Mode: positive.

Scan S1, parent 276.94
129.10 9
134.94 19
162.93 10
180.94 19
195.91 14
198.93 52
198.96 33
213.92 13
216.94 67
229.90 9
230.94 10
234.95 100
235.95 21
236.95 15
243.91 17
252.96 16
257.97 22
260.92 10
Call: Reads as inorganic or metal-containing ion. This scan alone may not settle the call. (p = 0.78). RT 6.2 min.

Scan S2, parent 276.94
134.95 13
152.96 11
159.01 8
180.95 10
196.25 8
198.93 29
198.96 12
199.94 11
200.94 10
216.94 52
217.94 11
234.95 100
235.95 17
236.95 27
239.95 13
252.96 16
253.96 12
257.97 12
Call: Reads as inorganic or metal-containing ion. (p = 0.80). RT 4.4 min.

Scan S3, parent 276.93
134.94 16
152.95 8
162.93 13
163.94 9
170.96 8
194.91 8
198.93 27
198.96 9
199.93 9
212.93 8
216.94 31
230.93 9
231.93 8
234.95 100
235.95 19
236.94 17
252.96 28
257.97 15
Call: Reads as inorganic or metal-containing ion. (p = 0.80). RT 6.2 min.

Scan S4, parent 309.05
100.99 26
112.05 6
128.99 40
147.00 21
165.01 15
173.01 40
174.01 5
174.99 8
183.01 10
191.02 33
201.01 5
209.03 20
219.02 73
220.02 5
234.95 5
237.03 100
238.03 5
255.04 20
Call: Reads as metal adduct ion. (p = 0.73). RT 5.4 min.

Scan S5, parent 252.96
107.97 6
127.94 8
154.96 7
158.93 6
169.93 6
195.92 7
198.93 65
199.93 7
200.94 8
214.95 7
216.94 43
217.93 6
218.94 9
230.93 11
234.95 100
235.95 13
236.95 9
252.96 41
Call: Reads as inorganic or metal-containing ion. This scan alone may not settle the call. (p = 0.78). RT 7.9 min.

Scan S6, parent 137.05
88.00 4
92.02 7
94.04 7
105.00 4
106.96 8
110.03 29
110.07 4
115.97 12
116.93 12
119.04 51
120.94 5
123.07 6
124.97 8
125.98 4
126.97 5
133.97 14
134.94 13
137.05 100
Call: [M+H]+ of C5H4N4O; a weak lead is Hypoxanthine, Oc1ncnc2nc[nH]c12 or something close to it. (p = 0.60). RT 6.2 min.
Candidates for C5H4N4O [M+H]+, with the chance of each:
- Hypoxanthine, Oc1ncnc2nc[nH]c12 (0.27)
- Allopurinol, Oc1ncnc2n[nH]cc12 (0.12)
- 3,4-dihydroimidazo[4,5-b]pyrazin-5-one, O=c1cnc2nc[nH]c2[nH]1 (0.03)
- something else (0.58)

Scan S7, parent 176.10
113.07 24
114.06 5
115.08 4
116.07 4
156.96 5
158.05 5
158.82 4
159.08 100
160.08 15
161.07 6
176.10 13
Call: Likely Citrulline, NC(=O)NCCCC(N)C(=O)O (C6H13N3O3, [M+H]+). Class: Carboxylic acids and derivatives. (p = 0.88). RT 3.2 min.
Candidates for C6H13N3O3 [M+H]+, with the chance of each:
- Citrulline, NC(=O)NCCCC(N)C(=O)O (0.88)
- something else (0.12)

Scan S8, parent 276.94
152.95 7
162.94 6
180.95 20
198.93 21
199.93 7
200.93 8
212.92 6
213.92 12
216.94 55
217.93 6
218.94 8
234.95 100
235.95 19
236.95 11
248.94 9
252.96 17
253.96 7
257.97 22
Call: Reads as inorganic or metal-containing ion. (p = 0.80). RT 7.3 min.

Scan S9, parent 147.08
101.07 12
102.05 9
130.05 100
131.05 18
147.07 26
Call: Likely formula C5H10N2O3 ([M+H]+, ion C5H11N2O3+). Class: Carboxylic acids and derivatives. (p = 0.78). RT 3.1 min.
Candidates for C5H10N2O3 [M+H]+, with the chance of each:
- Glutamine, NC(=O)CCC(N)C(=O)O (0.36)
- something else (0.64)

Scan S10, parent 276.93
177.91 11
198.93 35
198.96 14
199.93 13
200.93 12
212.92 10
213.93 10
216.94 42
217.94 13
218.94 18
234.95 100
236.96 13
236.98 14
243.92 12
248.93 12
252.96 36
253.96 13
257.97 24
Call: Reads as inorganic or metal-containing ion. (p = 0.80). RT 4.2 min.

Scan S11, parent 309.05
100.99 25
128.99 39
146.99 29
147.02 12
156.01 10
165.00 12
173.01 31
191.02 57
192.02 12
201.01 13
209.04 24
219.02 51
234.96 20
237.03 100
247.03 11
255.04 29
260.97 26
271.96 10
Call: Reads as metal adduct ion. (p = 0.73). RT 4.6 min.

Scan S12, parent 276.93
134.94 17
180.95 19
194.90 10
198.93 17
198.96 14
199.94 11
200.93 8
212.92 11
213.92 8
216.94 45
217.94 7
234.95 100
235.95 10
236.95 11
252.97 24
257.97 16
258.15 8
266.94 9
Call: Reads as inorganic or metal-containing ion. (p = 0.80). RT 7.2 min.

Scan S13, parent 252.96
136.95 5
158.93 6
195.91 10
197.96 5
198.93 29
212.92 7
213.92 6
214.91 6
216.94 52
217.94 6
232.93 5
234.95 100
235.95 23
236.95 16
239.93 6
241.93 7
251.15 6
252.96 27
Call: Reads as inorganic or metal-containing ion. (p = 0.80). RT 7.2 min.

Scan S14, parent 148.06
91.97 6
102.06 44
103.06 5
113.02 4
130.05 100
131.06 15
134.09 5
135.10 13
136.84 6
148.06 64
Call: Tentatively glutamic acid, NC(CCC(=O)O)C(=O)O (C5H9NO4, [M+H]+). Class: Carboxylic acids and derivatives. (p = 0.68). RT 3.2 min.
Candidates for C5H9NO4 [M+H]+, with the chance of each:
- glutamic acid, NC(CCC(=O)O)C(=O)O (0.68)
- something else (0.32)

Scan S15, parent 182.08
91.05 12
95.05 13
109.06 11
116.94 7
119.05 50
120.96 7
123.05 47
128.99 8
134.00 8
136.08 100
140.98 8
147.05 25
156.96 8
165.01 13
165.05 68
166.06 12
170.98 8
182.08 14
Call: Tentatively Tyrosine, NC(Cc1ccc(O)cc1)C(=O)O (C9H11NO3, [M+H]+). Class: Carboxylic acids and derivatives. (p = 0.59). RT 4.7 min.
Candidates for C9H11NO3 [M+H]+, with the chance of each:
- Tyrosine, NC(Cc1ccc(O)cc1)C(=O)O (0.59)
- something else (0.41)

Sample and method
Organism or sample type: Homo sapiens
Mass spectrometer: maXis
Study design: Metabolomics of human cystic fibrosis lung tissue samples analysed by mass spectrometry.
Method: maXis instrument
Material: lung tissue
Clinical group: cystic fibrosis
Dataset: CysticFibrosis LungTissue
